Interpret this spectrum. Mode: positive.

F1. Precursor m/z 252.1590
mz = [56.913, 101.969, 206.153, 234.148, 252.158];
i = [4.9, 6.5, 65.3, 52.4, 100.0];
assignment = ["", "", "C13H20NO+ loss of CH2O2", "C14H20NO2+ loss of H2O", "C14H22NO3+ (precursor)"]
Call: Likely formula C14H21NO3 ([M+H]+, ion C14H22NO3+). Estimated probability 0.73. Eluted at 184 s.
Possible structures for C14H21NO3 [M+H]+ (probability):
CCN1C(=O)C2C3CC4C(OC1(C(C)C)C42)C3O: 11%
CCCCC1=CC2CN(C(C)C(=O)O)CC2C1=O: 7%
CCCCN1CCC2C=CCC(C(=O)O)C2C1=O: 5%
other: 77%

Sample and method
Organism: Rattus
Acquired on: Q Exactive
Preparation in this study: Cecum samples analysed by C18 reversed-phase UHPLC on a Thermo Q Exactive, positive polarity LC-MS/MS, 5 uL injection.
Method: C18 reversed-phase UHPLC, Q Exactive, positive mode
Material: cecum
Study: SEED - Rat Cecum
